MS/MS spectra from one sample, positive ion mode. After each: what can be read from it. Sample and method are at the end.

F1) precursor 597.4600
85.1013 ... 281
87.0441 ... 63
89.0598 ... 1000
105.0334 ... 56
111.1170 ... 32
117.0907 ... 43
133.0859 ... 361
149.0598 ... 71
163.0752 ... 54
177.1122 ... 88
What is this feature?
Low-mass fragments fit 133.0859 C6H13O3+, 89.0598 C4H9O2+, 87.0441 C4H7O2+, 85.1013 C6H13+. Eluted at 392 s.

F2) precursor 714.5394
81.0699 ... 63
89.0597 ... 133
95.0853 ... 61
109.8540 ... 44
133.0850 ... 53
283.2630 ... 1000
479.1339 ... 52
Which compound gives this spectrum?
Tentatively CCCCCCCCCCCCCCCC(=O)OCCOCCOCCOCCOCCOCCOCCOCCOCCOCCO or a related isomer (C36H72O12, [M+NH4]+). Class: Fatty Acyls. Confidence 0.50. Eluted at 449 s.
Annotated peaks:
  283.2630 = C18H35O2+
  133.0850 = C6H13O3+
  95.0853 = C7H11+
  89.0597 = C4H9O2+
  81.0699 = C6H9+
Ranked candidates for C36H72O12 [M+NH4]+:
  CCCCCCCCCCCCCCCC(=O)OCCOCCOCCOCCOCCOCCOCCOCCOCCOCCO: 50%
  not listed: 50%

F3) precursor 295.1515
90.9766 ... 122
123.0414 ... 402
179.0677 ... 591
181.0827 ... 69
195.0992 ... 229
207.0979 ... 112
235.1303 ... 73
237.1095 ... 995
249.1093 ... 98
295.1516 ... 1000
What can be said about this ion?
C14H24NaO5+; most likely C14H24O5 as [M+Na]+. No structure assigned. Confidence 0.81. Eluted at 579 s.
Annotated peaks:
  295.1516 = precursor
  249.1093 = C12H18NaO4+ loss of C2H6O
  237.1095 = C11H18NaO4+ loss of C3H6O
  235.1303 = C12H20NaO3+ loss of C2H4O2
  195.0992 = C9H16NaO3+
  181.0827 = C8H14NaO3+
  179.0677 = C8H12NaO3+
  123.0414 = C5H8NaO2+
Ranked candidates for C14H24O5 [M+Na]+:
  CC(CC1COC(C)(C)O1)C1OC(C)(C)OC1C=O: 10%
  CC=CC1OC(C)(C)OC1C(O)C1COC(C)(C)O1: 5%
  not listed: 85%

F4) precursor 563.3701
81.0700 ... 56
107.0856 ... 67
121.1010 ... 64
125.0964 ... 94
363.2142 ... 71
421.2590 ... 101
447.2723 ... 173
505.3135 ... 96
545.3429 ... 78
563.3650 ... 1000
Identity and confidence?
Low-mass fragments fit 125.0964 C8H13O+, 121.1010 C9H13+, 107.0856 C8H11+, 81.0700 C6H9+. Eluted at 328 s.

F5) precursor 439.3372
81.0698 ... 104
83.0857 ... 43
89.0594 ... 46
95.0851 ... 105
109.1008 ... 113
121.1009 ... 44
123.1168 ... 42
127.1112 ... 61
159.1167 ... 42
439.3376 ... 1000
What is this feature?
Ranked ion formulas (unconfirmed): C21H47N2O7+ (86% of fragment height). Low-mass fragments fit 159.1167 C12H15+, 123.1168 C9H15+, 121.1009 C9H13+, 109.1008 C8H13+, 95.0851 C7H11+, 89.0594 C4H9O2+, 83.0857 C6H11+, 81.0698 C6H9+. Eluted at 464 s.

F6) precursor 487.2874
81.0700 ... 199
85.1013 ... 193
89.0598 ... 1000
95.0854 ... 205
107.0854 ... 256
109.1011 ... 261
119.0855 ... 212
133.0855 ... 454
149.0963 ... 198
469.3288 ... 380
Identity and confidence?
Low-mass fragments fit 149.0963 C10H13O+, 119.0855 C9H11+, 109.1011 C8H13+, 107.0854 C8H11+, 95.0854 C7H11+, 89.0598 C4H9O2+, 85.1013 C6H13+, 81.0700 C6H9+. Eluted at 364 s.

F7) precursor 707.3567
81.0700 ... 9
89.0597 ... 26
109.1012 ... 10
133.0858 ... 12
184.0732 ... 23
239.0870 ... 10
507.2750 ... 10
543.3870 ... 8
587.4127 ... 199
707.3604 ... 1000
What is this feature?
Low-mass fragments fit 133.0858 C6H13O3+, 109.1012 C8H13+, 89.0597 C4H9O2+. Eluted at 373 s.

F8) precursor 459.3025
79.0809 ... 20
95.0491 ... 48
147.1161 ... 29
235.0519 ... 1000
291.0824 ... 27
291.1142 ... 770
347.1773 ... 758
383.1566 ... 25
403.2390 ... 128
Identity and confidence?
C28H44O3P+; most likely C28H43O3P as [M+H]+. No structure assigned. Class: Benzene and substituted derivatives. Confidence 0.90. Eluted at 566 s.
Annotated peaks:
  403.2390 = C24H36O3P+ loss of C4H8
  347.1773 = C20H28O3P+
  291.1142 = C16H20O3P+
  235.0519 = C12H12O3P+
Ranked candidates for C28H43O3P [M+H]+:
  bis(2,4-ditert-butylphenyl) hydrogen phosphite, CC(C)(C)c1ccc(OP(O)Oc2ccc(C(C)(C)C)cc2C(C)(C)C)c(C(C)(C)C)c1: 49%
  bis(3,5-ditert-butylphenyl) hydrogen phosphite, CC(C)(C)c1cc(OP(O)Oc2cc(C(C)(C)C)cc(C(C)(C)C)c2)cc(C(C)(C)C)c1: 3%
  bis(3,4-ditert-butylphenyl) hydrogen phosphite, CC(C)(C)c1ccc(OP(O)Oc2ccc(C(C)(C)C)c(C(C)(C)C)c2)cc1C(C)(C)C: 3%
  not listed: 45%

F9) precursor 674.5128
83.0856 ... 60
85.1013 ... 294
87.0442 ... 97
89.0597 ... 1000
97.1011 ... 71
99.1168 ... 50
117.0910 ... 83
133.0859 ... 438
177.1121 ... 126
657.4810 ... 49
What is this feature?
Low-mass fragments fit 133.0859 C6H13O3+, 117.0910 C6H13O2+, 99.1168 C7H15+, 97.1011 C7H13+, 89.0597 C4H9O2+, 87.0442 C4H7O2+, 85.1013 C6H13+, 83.0856 C6H11+. Eluted at 359 s.

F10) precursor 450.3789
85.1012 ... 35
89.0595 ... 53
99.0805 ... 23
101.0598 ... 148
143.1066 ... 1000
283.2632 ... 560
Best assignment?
C24H52NO6+; most likely C24H48O6 as [M+NH4]+. No structure assigned. This scan alone may not settle the call. Confidence 0.92. Eluted at 457 s.
Annotated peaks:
  143.1066 = C8H15O2+
  101.0598 = C5H9O2+
Ranked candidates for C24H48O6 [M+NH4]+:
  2-[2-[2-(2-hydroxyethoxy)ethoxy]ethoxy]ethyl hexadecanoate, CCCCCCCCCCCCCCCC(=O)OCCOCCOCCOCCO: 47%
  not listed: 53%

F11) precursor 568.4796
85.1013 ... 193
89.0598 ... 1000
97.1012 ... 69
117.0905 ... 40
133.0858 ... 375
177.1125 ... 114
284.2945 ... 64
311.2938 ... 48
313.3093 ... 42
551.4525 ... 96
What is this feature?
Tentatively CCCCCCCCCCCCCCCCOCCOCCOCCOCCOCCOCCOCCO or a related isomer (C30H62O8, [M+NH4]+). Class: Organooxygen compounds. Confidence 0.69. Eluted at 503 s.
Annotated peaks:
  551.4525 = C30H63O8+ loss of NH3
  311.2938 = C20H39O2+
  284.2945 = C18H38NO+
  97.1012 = C7H13+
  85.1013 = C6H13+
Ranked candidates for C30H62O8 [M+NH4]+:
  CCCCCCCCCCCCCCCCOCCOCCOCCOCCOCCOCCOCCO: 69%
  not listed: 31%

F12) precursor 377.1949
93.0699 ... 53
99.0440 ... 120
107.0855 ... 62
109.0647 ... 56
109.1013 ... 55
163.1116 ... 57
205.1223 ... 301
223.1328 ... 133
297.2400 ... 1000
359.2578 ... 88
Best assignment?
Best ion formula, uncertain: C19H30NaO6+. This ion alone may not settle the call. Much of the strong signal is not assigned to this ion. Eluted at 351 s.

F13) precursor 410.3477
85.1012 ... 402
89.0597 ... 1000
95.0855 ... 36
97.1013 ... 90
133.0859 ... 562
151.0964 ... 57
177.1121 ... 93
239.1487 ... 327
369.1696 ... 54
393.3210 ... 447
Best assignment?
Tentatively 2-[2-[2-[2-(2-undecoxyethoxy)ethoxy]ethoxy]ethoxy]ethanol, CCCCCCCCCCCOCCOCCOCCOCCOCCO or a related isomer (C21H44O6, [M+NH4]+). Class: Organooxygen compounds. Confidence 0.65. Eluted at 359 s.
Annotated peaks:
  393.3210 = C21H45O6+ loss of NH3
  239.1487 = C10H23O6+
  151.0964 = C6H15O4+
  97.1013 = C7H13+
  85.1012 = C6H13+
Ranked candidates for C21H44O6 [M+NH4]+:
  2-[2-[2-[2-(2-undecoxyethoxy)ethoxy]ethoxy]ethoxy]ethanol, CCCCCCCCCCCOCCOCCOCCOCCOCCO: 65%
  CC(C)CCCCCCCCOCCOCCOCCOCCOCCO: 5%
  not listed: 30%

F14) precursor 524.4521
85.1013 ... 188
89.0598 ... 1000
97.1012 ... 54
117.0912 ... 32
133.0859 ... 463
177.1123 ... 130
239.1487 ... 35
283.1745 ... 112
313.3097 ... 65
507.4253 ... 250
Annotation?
Tentatively CCCCCCCCCCCCCCCCOCCOCCOCCOCCOCCOCCO or a related isomer (C28H58O7, [M+NH4]+). Class: Organooxygen compounds. Confidence 0.57. Eluted at 496 s.
Annotated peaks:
  507.4253 = C28H59O7+ loss of NH3
  283.1745 = C12H27O7+
  97.1012 = C7H13+
  85.1013 = C6H13+
Ranked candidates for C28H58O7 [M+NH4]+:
  CCCCCCCCCCCCCCCCOCCOCCOCCOCCOCCOCCO: 57%
  not listed: 43%

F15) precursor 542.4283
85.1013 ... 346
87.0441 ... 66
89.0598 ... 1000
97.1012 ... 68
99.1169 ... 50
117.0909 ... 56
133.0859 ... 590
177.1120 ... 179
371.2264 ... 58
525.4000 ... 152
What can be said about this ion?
Tentatively CCCCCCCCCCCOCCOCCOCCOCCOCCOCCOCCOCCO or a related isomer (C27H56O9, [M+NH4]+). Class: Organooxygen compounds. Confidence 0.52. Eluted at 359 s.
Annotated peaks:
  525.4000 = C27H57O9+ loss of NH3
  371.2264 = C16H35O9+
  177.1120 = C8H17O4+
  133.0859 = C6H13O3+
  117.0909 = C6H13O2+
  99.1169 = C7H15+
  97.1012 = C7H13+
  89.0598 = C4H9O2+
  87.0441 = C4H7O2+
  85.1013 = C6H13+
Ranked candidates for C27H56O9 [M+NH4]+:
  CCCCCCCCCCCOCCOCCOCCOCCOCCOCCOCCOCCO: 52%
  not listed: 48%

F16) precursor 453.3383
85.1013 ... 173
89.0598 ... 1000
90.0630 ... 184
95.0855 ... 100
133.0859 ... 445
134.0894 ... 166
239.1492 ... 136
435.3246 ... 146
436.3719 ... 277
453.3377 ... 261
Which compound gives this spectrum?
Best ion formula, uncertain: C30H45O3+. Confidence 0.79. Eluted at 437 s.
Annotated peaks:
  453.3377 = precursor
  435.3246 = C30H43O2+ loss of H2O
  95.0855 = C7H11+
  85.1013 = C6H13+

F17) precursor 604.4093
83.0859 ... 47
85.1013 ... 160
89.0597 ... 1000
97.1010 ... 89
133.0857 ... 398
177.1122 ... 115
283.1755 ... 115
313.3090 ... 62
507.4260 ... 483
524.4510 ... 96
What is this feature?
Tentatively CCCCCCCCCCCCCCCCOCCOCCOCCOCCOCCOCCOS(=O)(=O)O or a related isomer (C28H58O10S, [M+NH4]+). Class: Organic sulfuric acids and derivatives. Confidence 0.70. Eluted at 497 s.
Annotated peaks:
  507.4260 = C28H59O7+ loss of H3NO3S
  313.3090 = C20H41O2+
  283.1755 = C12H27O7+
  177.1122 = C8H17O4+
  133.0857 = C6H13O3+
  97.1010 = C7H13+
  89.0597 = C4H9O2+
  85.1013 = C6H13+
  83.0859 = C6H11+
Ranked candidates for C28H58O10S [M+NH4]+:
  CCCCCCCCCCCCCCCCOCCOCCOCCOCCOCCOCCOS(=O)(=O)O: 70%
  not listed: 30%

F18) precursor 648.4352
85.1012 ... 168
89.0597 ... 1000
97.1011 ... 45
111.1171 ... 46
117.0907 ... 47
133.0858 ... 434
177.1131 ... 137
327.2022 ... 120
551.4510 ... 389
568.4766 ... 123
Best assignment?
C30H66NO11S+; most likely C30H62O11S as [M+NH4]+. No structure assigned. Confidence 0.78. Eluted at 500 s.
Annotated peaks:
  551.4510 = C30H63O8+ loss of H3NO3S
  327.2022 = C14H31O8+
  177.1131 = C8H17O4+
  133.0858 = C6H13O3+
  117.0907 = C6H13O2+
  111.1171 = C8H15+
  97.1011 = C7H13+
  89.0597 = C4H9O2+
  85.1012 = C6H13+
Ranked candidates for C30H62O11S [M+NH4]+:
  CCCCCCCCCCCCCCCCOCCOCCOCCOCCOCCOCCOCCOS(=O)(=O)O: 50%
  not listed: 50%

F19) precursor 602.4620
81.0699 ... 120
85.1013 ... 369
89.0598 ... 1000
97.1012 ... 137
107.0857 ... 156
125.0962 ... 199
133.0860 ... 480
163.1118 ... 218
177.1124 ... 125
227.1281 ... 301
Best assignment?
Ranked ion formulas (unconfirmed): C33H64NO8+ (96% of fragment height). Under C33H64NO8+: fragment formulas: 227.1281 C12H19O4+, 163.1118 C11H15O+, 125.0962 C8H13O+, 107.0857 C8H11+, 97.1012 C7H13+, 85.1013 C6H13+, 81.0699 C6H9+. Eluted at 323 s.

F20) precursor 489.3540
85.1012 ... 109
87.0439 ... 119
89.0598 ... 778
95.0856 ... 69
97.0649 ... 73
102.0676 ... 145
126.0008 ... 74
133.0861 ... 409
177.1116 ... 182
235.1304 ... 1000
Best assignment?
C28H50NaO5+; most likely C28H50O5 as [M+Na]+. No structure assigned. This ion alone may not settle the call. Confidence 0.87. Eluted at 499 s.
Annotated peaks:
  235.1304 = C12H20NaO3+
  97.0649 = C6H9O+
  95.0856 = C7H11+
  87.0439 = C4H7O2+
  85.1012 = C6H13+

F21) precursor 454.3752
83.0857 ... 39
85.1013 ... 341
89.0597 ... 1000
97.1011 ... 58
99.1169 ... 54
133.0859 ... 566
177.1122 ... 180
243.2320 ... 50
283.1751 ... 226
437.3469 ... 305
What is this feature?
Tentatively CCCCCCCCCCCOCCOCCOCCOCCOCCOCCO or a related isomer (C23H48O7, [M+NH4]+). Class: Organooxygen compounds. Confidence 0.66. Eluted at 360 s.
Annotated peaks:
  437.3469 = C23H49O7+ loss of NH3
  283.1751 = C12H27O7+
  243.2320 = C15H31O2+
  177.1122 = C8H17O4+
  133.0859 = C6H13O3+
  99.1169 = C7H15+
  97.1011 = C7H13+
  89.0597 = C4H9O2+
  85.1013 = C6H13+
Ranked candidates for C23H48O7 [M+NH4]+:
  CCCCCCCCCCCOCCOCCOCCOCCOCCOCCO: 66%
  not listed: 34%

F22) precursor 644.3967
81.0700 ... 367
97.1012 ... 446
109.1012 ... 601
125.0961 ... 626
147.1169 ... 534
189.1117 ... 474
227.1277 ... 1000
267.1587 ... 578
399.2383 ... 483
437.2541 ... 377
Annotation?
Low-mass fragments fit 147.1169 C11H15+, 125.0961 C8H13O+, 109.1012 C8H13+, 97.1012 C7H13+, 81.0700 C6H9+. Eluted at 361 s.

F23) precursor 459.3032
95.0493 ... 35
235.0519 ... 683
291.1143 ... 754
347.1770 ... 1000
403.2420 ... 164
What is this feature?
C28H44O3P+; most likely C28H43O3P as [M+H]+. No structure assigned. Class: Benzene and substituted derivatives. Confidence 0.90. Eluted at 530 s.
Annotated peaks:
  347.1770 = C20H28O3P+
  291.1143 = C16H20O3P+
  235.0519 = C12H12O3P+
Ranked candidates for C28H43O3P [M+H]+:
  bis(2,4-ditert-butylphenyl) hydrogen phosphite, CC(C)(C)c1ccc(OP(O)Oc2ccc(C(C)(C)C)cc2C(C)(C)C)c(C(C)(C)C)c1: 49%
  bis(3,5-ditert-butylphenyl) hydrogen phosphite, CC(C)(C)c1cc(OP(O)Oc2cc(C(C)(C)C)cc(C(C)(C)C)c2)cc(C(C)(C)C)c1: 3%
  bis(3,4-ditert-butylphenyl) hydrogen phosphite, CC(C)(C)c1ccc(OP(O)Oc2ccc(C(C)(C)C)c(C(C)(C)C)c2)cc1C(C)(C)C: 3%
  not listed: 45%

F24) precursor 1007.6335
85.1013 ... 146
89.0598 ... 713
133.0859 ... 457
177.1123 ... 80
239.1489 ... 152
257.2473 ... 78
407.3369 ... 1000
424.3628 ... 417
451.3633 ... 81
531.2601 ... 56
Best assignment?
Low-mass fragments fit 133.0859 C6H13O3+, 89.0598 C4H9O2+, 85.1013 C6H13+. Eluted at 363 s.

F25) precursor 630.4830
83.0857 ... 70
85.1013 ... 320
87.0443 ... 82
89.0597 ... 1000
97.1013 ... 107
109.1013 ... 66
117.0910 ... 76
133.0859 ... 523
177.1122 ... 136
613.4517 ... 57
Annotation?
Low-mass fragments fit 133.0859 C6H13O3+, 117.0910 C6H13O2+, 109.1013 C8H13+, 97.1013 C7H13+, 89.0597 C4H9O2+, 87.0443 C4H7O2+, 85.1013 C6H13+, 83.0857 C6H11+. Eluted at 357 s.

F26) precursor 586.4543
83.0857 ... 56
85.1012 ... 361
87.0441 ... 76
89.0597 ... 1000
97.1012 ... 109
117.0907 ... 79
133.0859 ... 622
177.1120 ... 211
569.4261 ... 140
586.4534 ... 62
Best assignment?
Tentatively CCCCCCCCCCCOCCOCCOCCOCCOCCOCCOCCOCCOCCO or a related isomer (C29H60O10, [M+NH4]+). Class: Organooxygen compounds. Confidence 0.69. Eluted at 357 s.
Annotated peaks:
  586.4534 = precursor
  569.4261 = C29H61O10+ loss of NH3
  177.1120 = C8H17O4+
  133.0859 = C6H13O3+
  117.0907 = C6H13O2+
  97.1012 = C7H13+
  89.0597 = C4H9O2+
  87.0441 = C4H7O2+
  85.1012 = C6H13+
  83.0857 = C6H11+
Ranked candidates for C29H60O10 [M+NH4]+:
  CCCCCCCCCCCOCCOCCOCCOCCOCCOCCOCCOCCOCCO: 69%
  not listed: 31%

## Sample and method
Species named by the depositors: Homo sapiens
Instrument: Q Exactive
Material: surface swab
Setting: house
Extract: ethanol
Data set: Homechem LCMS data
Keywords: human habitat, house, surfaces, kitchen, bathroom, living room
